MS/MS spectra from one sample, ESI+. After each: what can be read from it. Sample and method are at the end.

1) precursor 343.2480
strong (>30%): 69.070 [C5H9+] 81.070 [C6H9+] 83.086 [C6H11+] 95.085 [C7H11+] 97.065 [C6H9O+] 109.101 [C8H13+] 121.101 123.042 123.080 202.078 240.232 255.120 269.154 279.196 [C17H27O3+ (C2H8O2 lost)]
Interpretation: Likely formula C19H34O5 ([M+H]+, ion C19H35O5+). Eluted at 10.2 min.

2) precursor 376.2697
strong (>30%): 83.086 [C6H11+] 111.080 [C7H11O+] 189.112 [C9H17O4+]
medium (5-30%): 69.070 [C5H9+] 97.065 [C6H9O+] 125.096 [C8H13O+] 139.075 [C8H11O2+] 139.112 [C9H15O+] 143.107 [C8H15O2+] 157.086 [C8H13O3+] 202.078 203.128 [C10H19O4+] 217.143 [C11H21O4+] 345.227 [C18H33O6+ (CH5N lost)]
Interpretation: Likely formula C19H34O6 ([M+NH4]+, ion C19H38NO6+). Eluted at 10.2 min.

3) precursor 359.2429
strong (>30%): 69.070 [C5H9+] 95.085 [C7H11+] 97.065 [C6H9O+] 109.101 [C8H13+] 111.080 [C7H11O+] 121.101 123.042 125.060 [C7H9O2+] 129.091 [C7H13O2+] 135.117 [C10H15+] 143.070 [C7H11O3+] 175.096 [C8H15O4+] 202.078
medium (5-30%): 153.127 [C10H17O+]
Interpretation: Best ion formula, uncertain: C19H35O6+. This ion alone may not settle the call. Eluted at 10.2 min.

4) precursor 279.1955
strong (>30%): 69.070 [C5H9+] 81.070 [C6H9+] 83.086 [C6H11+] 95.086 [C7H11+] 107.085 [C8H11+] 109.101 [C8H13+] 121.101 123.080 125.060 [C7H9O2+] 135.117 [C10H15+] 137.096 149.023 209.190 [C14H25O+ (C3H2O2 lost)] 279.195 [C17H27O3+ precursor]
Interpretation: Composition C17H27O3+; not identified further. Eluted at 10.3 min.

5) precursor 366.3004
strong (>30%): 57.070 [C4H9+] 89.060 95.086 [C7H11+] 109.101 [C8H13+] 133.086 195.123 202.078 331.263 [C22H35O2+ (H2O + NH3 lost)] 349.274 [C22H37O3+ (NH3 lost)]
medium (5-30%): 69.070 [C5H9+] 71.086 [C5H11+] 81.070 [C6H9+] 85.101 [C6H13+] 97.065 [C6H9O+]
Interpretation: Composition C22H40NO3+; not identified further. Eluted at 10.3 min.

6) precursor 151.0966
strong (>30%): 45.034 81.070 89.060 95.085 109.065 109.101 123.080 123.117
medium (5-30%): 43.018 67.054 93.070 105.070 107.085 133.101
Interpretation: Likely formula C6H14O4 ([M+H]+, ion C6H15O4+). Eluted at 10.3 min.

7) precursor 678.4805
strong (>30%): 89.060 [C4H9O2+] 97.065 [C6H9O+] 99.044 [C5H7O2+] 123.080 133.086 [C6H13O3+] 202.078 291.232 [C19H31O2+]
medium (5-30%): 85.101 [C6H13+] 87.044 [C4H7O2+] 95.085 [C7H11+] 113.060 [C6H9O2+] 121.065 [C8H9O+] 177.112 [C8H17O4+] 247.206 [C17H27O+]
Interpretation: Tentatively CCCCCCCCCc1ccc(OCCOCCOCCOCCOCCOCCOCCOCCOCCOCCO)cc1 or a related isomer (C35H64O11, [M+NH4]+). Eluted at 10.3 min.
Candidates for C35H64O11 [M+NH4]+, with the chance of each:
- 10% CCCCCCCCCc1ccc(OCCOCCOCCOCCOCCOCCOCCOCCOCCOCCO)cc1
- 3% CCCCCCCCCc1ccccc1OCCOCCOCCOCCOCCOCCOCCOCCOCCOCCO
- 87% not listed

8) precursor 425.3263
strong (>30%): 69.070 [C5H9+] 83.086 [C6H11+] 95.086 [C7H11+] 97.065 [C6H9O+] 97.101 [C7H13+] 109.101 [C8H13+] 121.101 123.080 123.117 [C9H15+] 137.096 202.078 389.305 [C25H41O3+ (2 H2O lost)]
medium (5-30%): 81.070 [C6H9+] 361.310 [C24H41O2+ (CH2O2 + H2O lost)]
Interpretation: Likely formula C25H44O5 ([M+H]+, ion C25H45O5+). Eluted at 10.3 min.

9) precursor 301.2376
strong (>30%): 95.086 [C7H11+] 97.065 [C6H9O+] 109.101 [C8H13+] 121.101 202.078 301.237 [C17H33O4+ precursor]
medium (5-30%): 69.070 [C5H9+] 81.070 [C6H9+] 83.085 [C6H11+] 99.044 [C5H7O2+] 101.060 [C5H9O2+] 135.117 [C10H15+] 205.195 [C15H25+ (C2H8O4 lost)] 223.206 [C15H27O+ (C2H6O3 lost)]
Interpretation: Likely formula C17H32O4 ([M+H]+, ion C17H33O4+). Eluted at 10.3 min.

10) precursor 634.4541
strong (>30%): 71.086 [C5H11+] 89.060 [C4H9O2+] 97.065 [C6H9O+] 99.044 [C5H7O2+] 123.080 133.086 [C6H13O3+] 202.078 291.232 [C19H31O2+]
medium (5-30%): 85.101 [C6H13+] 95.086 [C7H11+] 109.101 [C8H13+] 121.065 [C8H9O+] 247.206 [C17H27O+] 617.426 [C33H61O10+ (NH3 lost)]
Interpretation: [M+NH4]+ of C33H60O10; probably Nonoxynol-9, CCCCCCCCCc1ccc(OCCOCCOCCOCCOCCOCCOCCOCCOCCO)cc1 or a near isomer. Eluted at 10.3 min.
Candidates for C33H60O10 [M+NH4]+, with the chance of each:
- 25% Nonoxynol-9, CCCCCCCCCc1ccc(OCCOCCOCCOCCOCCOCCOCCOCCOCCO)cc1
- 75% not listed

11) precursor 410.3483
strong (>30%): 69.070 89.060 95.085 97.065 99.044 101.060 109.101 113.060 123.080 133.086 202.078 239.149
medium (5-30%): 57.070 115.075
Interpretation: Fragments with one fitting formula: 133.086 C6H13O3+, 115.075 C6H11O2+, 113.060 C6H9O2+, 109.101 C8H13+, 101.060 C5H9O2+, 99.044 C5H7O2+, 97.065 C6H9O+, 95.085 C7H11+, 89.060 C4H9O2+, 69.070 C5H9+, 57.070 C4H9+. Eluted at 10.3 min.

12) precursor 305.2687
strong (>30%): 57.070 [C4H9+] 89.060
medium (5-30%): 71.086 [C5H11+] 85.101 [C6H13+] 130.086 133.086 151.096 [C6H15O4+] 202.078
weak (<5%): 59.049 [C3H7O+] 107.070 109.101 [C8H13+] 137.096
Interpretation: Tentatively 2-[2-(2-undecoxyethoxy)ethoxy]ethanol, CCCCCCCCCCCOCCOCCOCCO or a related isomer (C17H36O4, [M+H]+). Eluted at 10.3 min.
Candidates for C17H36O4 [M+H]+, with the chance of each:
- 69% 2-[2-(2-undecoxyethoxy)ethoxy]ethanol, CCCCCCCCCCCOCCOCCOCCO
- 4% 2-[2-[2-(2-methyldecoxy)ethoxy]ethoxy]ethanol, CCCCCCCCC(C)COCCOCCOCCO
- 27% not listed

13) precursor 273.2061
strong (>30%): 81.070 [C6H9+] 163.148 [C12H19+] 173.132 [C13H17+] 181.159 [C12H21O+ (C3H8O3 lost)] 259.190 [C14H27O4+ (CH2 lost)]
medium (5-30%): 83.086 [C6H11+] 93.070 [C7H9+] 95.086 [C7H11+] 97.065 [C6H9O+] 97.101 [C7H13+] 107.085 [C8H11+] 111.080 [C7H11O+] 121.101 202.078
Interpretation: Likely formula C15H28O4 ([M+H]+, ion C15H29O4+). Eluted at 10.4 min.
Candidates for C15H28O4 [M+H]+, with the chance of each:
- 15% Dimethyl brassylate, COC(=O)CCCCCCCCCCCC(=O)OC
- 85% not listed

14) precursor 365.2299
strong (>30%): 69.070 [C5H9+] 81.070 [C6H9+] 83.086 [C6H11+] 95.086 [C7H11+] 107.085 [C8H11+] 109.101 [C8H13+] 121.101 123.080 123.117 [C9H15+] 135.117 [C10H15+] 137.096 202.078 365.230 [C19H34NaO5+ precursor]
medium (5-30%): 137.132 [C10H17+]
Interpretation: Best ion formula, uncertain: C19H34NaO5+. Eluted at 10.4 min.

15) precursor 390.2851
strong (>30%): 83.086 [C6H11+] 111.080 [C7H11O+] 189.112 [C9H17O4+]
medium (5-30%): 97.065 [C6H9O+] 125.096 [C8H13O+] 135.117 [C10H15+] 139.075 [C8H11O2+] 143.107 [C8H15O2+] 153.127 [C10H17O+] 157.086 [C8H13O3+] 202.078 203.128 [C10H19O4+] 231.159 [C12H23O4+] 359.243 [C19H35O6+ (CH5N lost)]
Interpretation: Likely formula C20H36O6 ([M+NH4]+, ion C20H40NO6+). Eluted at 10.5 min.

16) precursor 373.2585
strong (>30%): 69.070 [C5H9+] 83.086 [C6H11+] 95.085 [C7H11+] 97.065 [C6H9O+] 109.101 [C8H13+] 111.080 [C7H11O+] 121.101 123.117 [C9H15+] 135.117 [C10H15+] 139.075 [C8H11O2+] 157.086 [C8H13O3+] 189.112 [C9H17O4+] 202.078 291.232 [C19H31O2+ (CH6O4 lost)]
Interpretation: Likely formula C20H36O6 ([M+H]+, ion C20H37O6+). Eluted at 10.5 min.

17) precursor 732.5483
strong (>30%): 89.060 [C4H9O2+] 133.086 [C6H13O3+]
medium (5-30%): 85.101 [C6H13+] 87.044 [C4H7O2+] 95.085 [C7H11+] 97.065 [C6H9O+] 99.044 [C5H7O2+] 109.101 [C8H13+] 117.091 [C6H13O2+] 123.080 177.112 [C8H17O4+] 202.078 715.520 [C36H75O13+ (NH3 lost)] 732.546 [C36H78NO13+ precursor]
Interpretation: Tentatively CCCCCCCCCCCCOCCOCCOCCOCCOCCOCCOCCOCCOCCOCCOCCOCCO or a related isomer (C36H74O13, [M+NH4]+). Class: Organooxygen compounds. Eluted at 10.5 min.
Candidates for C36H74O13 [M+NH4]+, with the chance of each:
- 51% CCCCCCCCCCCCOCCOCCOCCOCCOCCOCCOCCOCCOCCOCCOCCOCCO
- 49% not listed

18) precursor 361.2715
strong (>30%): 361.271 [C21H38NaO3+ precursor]
medium (5-30%): 69.070 [C5H9+] 81.070 [C6H9+] 95.085 [C7H11+] 97.065 [C6H9O+] 99.044 [C5H7O2+] 109.101 [C8H13+] 113.060 [C6H9O2+] 121.101 123.080 123.117 [C9H15+] 129.018 151.112 [C10H15O+] 202.078
Interpretation: Best ion formula, uncertain: C21H38NaO3+. This ion alone may not settle the call. Eluted at 10.5 min.

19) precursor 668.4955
strong (>30%): 89.060 [C4H9O2+] 307.263 [C20H35O2+] 325.274 [C20H37O3+]
medium (5-30%): 81.070 [C6H9+] 95.085 [C7H11+] 97.065 [C6H9O+] 99.044 [C5H7O2+] 109.101 [C8H13+] 123.080 133.086 [C6H13O3+] 183.138 [C11H19O2+] 199.133 [C11H19O3+] 202.078 283.263 [C18H35O2+]
Interpretation: Likely formula C34H66O11 ([M+NH4]+, ion C34H70NO11+). Eluted at 10.6 min.
Candidates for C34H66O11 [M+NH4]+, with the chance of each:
- 13% CCCCCCC(O)CC=CCCCCCCCC(=O)OCCOCCOCCOCCOCCOCCOCCOCCO (in silico)
- 87% not listed

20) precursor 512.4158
strong (>30%): 89.060 [C4H9O2+] 133.086 [C6H13O3+]
medium (5-30%): 57.070 [C4H9+] 71.086 [C5H11+] 73.065 [C4H9O+] 85.101 [C6H13+] 117.091 [C6H13O2+] 177.112 [C8H17O4+] 202.078 257.247 [C16H33O2+] 327.201 [C14H31O8+] 495.389 [C26H55O8+ (NH3 lost)]
weak (<5%): 87.044 97.101 [C7H13+]
Interpretation: Tentatively Dodecylheptaglycol, CCCCCCCCCCCCOCCOCCOCCOCCOCCOCCOCCO or a related isomer (C26H54O8, [M+NH4]+). Class: Organooxygen compounds. Eluted at 10.6 min.
Candidates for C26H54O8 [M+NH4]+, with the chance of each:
- 53% Dodecylheptaglycol, CCCCCCCCCCCCOCCOCCOCCOCCOCCOCCOCCO
- 47% not listed

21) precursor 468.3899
strong (>30%): 89.060 133.086
medium (5-30%): 57.070 [C4H9+] 71.086 [C5H11+] 73.065 [C4H9O+] 85.101 [C6H13+] 177.112 202.078 257.247 [C16H33O2+] 283.175 [C12H27O7+] 451.363 [C24H51O7+ (NH3 lost)]
weak (<5%): 97.101 117.091 130.086
Interpretation: Tentatively Hexaethylene glycol monododecyl ether, CCCCCCCCCCCCOCCOCCOCCOCCOCCOCCO or a related isomer (C24H50O7, [M+NH4]+). Class: Organooxygen compounds. Eluted at 10.7 min.
Candidates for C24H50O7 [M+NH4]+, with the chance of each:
- 57% Hexaethylene glycol monododecyl ether, CCCCCCCCCCCCOCCOCCOCCOCCOCCOCCO
- 43% not listed

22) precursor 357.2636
strong (>30%): 111.044 [C6H7O2+] 202.078 209.078 237.221 [C16H29O+] 265.216 [C17H29O2+ (C3H8O3 lost)] 293.211 [C18H29O3+ (C2H8O2 lost)] 311.222 [C18H31O4+ (C2H6O lost)]
medium (5-30%): 81.070 [C6H9+] 95.086 [C7H11+] 97.065 [C6H9O+] 109.101 [C8H13+] 121.101 123.042 275.200 [C18H27O2+ (C2H10O3 lost)]
Interpretation: Likely formula C20H36O5 ([M+H]+, ion C20H37O5+). Eluted at 10.7 min.

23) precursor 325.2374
strong (>30%): 69.070 [C5H9+] 81.070 [C6H9+] 83.086 [C6H11+] 95.085 [C7H11+] 97.065 [C6H9O+] 109.101 [C8H13+] 111.044 [C6H7O2+] 121.101 123.080 123.117 [C9H15+] 202.078 237.221 [C16H29O+ (C3H4O3 lost)] 265.216 [C17H29O2+ (C2H4O2 lost)] 293.211 [C18H29O3+ (CH4O lost)]
Interpretation: Likely formula C19H32O4 ([M+H]+, ion C19H33O4+). Eluted at 10.7 min.

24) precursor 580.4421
strong (>30%): 95.085 [C7H11+] 97.065 [C6H9O+] 99.044 [C5H7O2+] 123.080 202.078 307.263 [C20H35O2+] 325.274
medium (5-30%): 69.070 [C5H9+] 81.070 [C6H9+] 89.060 [C4H9O2+] 101.060 [C5H9O2+] 109.101 [C8H13+] 183.138 [C11H19O2+] 199.133 [C11H19O3+]
Interpretation: Likely formula C30H58O9 ([M+NH4]+, ion C30H62NO9+). Eluted at 10.7 min.
Candidates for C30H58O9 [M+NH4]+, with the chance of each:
- 9% CCCCCCC(O)CC=CCCCCCCCC(=O)OCCOCCOCCOCCOCCOCCO (in silico)
- 3% CCCCCCCCC1OC1CCCCCCCC(=O)OCCOCCOCCOCCOCCOCCO (in silico)
- 88% not listed

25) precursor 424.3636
strong (>30%): 89.060 133.086
medium (5-30%): 57.070 [C4H9+] 71.086 [C5H11+] 85.101 [C6H13+] 177.112 202.078 239.149 [C10H23O6+] 257.247 407.337 [C22H47O6+ (NH3 lost)]
weak (<5%): 73.065 [C4H9O+] 130.086 151.096 195.123
Interpretation: [M+NH4]+ of C22H46O6; probably Laureth-5, CCCCCCCCCCCCOCCOCCOCCOCCOCCO or a near isomer. Eluted at 10.7 min.
Candidates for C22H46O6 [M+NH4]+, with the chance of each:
- 80% Laureth-5, CCCCCCCCCCCCOCCOCCOCCOCCOCCO
- 20% not listed

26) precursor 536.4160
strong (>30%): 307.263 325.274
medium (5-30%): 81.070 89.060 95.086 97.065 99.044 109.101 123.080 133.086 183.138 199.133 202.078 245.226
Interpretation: Best ion formula, uncertain: C28H58NO8+. Eluted at 10.7 min.

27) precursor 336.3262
strong (>30%): 57.070 [C4H9+] 69.070 [C5H9+] 71.086 [C5H11+] 81.070 [C6H9+] 83.086 [C6H11+] 89.060 95.085 [C7H11+] 97.101 [C7H13+] 109.101 [C8H13+] 151.096 301.289 [C22H37+ (H2O + NH3 lost)] 319.300 [C22H39O+ (NH3 lost)] 336.326 [C22H42NO+ precursor]
medium (5-30%): 202.078
Interpretation: Best ion formula, uncertain: C22H42NO+. This scan alone may not settle the call. Eluted at 10.7 min.

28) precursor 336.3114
strong (>30%): 57.070 [C4H9+] 67.054 [C5H7+] 69.070 [C5H9+] 81.070 [C6H9+] 83.086 [C6H11+] 89.060 95.085 [C7H11+] 97.101 [C7H13+] 109.101 [C8H13+] 121.101 123.117 [C9H15+] 202.078 301.289 319.300
Interpretation: Likely formula C18H38O4 ([M+NH4]+, ion C18H42NO4+). Eluted at 10.7 min.

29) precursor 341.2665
strong (>30%): 341.266 [C18H38NaO4+ precursor]
medium (5-30%): 69.070 [C5H9+] 83.086 [C6H11+] 95.086 [C7H11+] 97.065 [C6H9O+] 109.101 [C8H13+] 113.060 [C6H9O2+] 121.101 123.080 183.063 202.078 209.078 263.237 [C18H31O+ (H7NaO3 lost)] 291.232
Interpretation: Composition C18H38NaO4+; not identified further. This ion alone may not settle the call. Eluted at 10.7 min.

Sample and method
MS platform: Orbitrap Exploris 120
Preparation in this study: Positive mode LC-MS/MS on an Orbitrap Exploris 120, data-dependent MS2 acquisition.
This injection: material: marine dissolved organic matter; method: positive mode, MS2, Orbitrap Exploris 120
Title: DOM Interlab LCMS Study - Lab 19
Tags: Marine DOM, Algal Extract, Interlab LCMS Study
Repository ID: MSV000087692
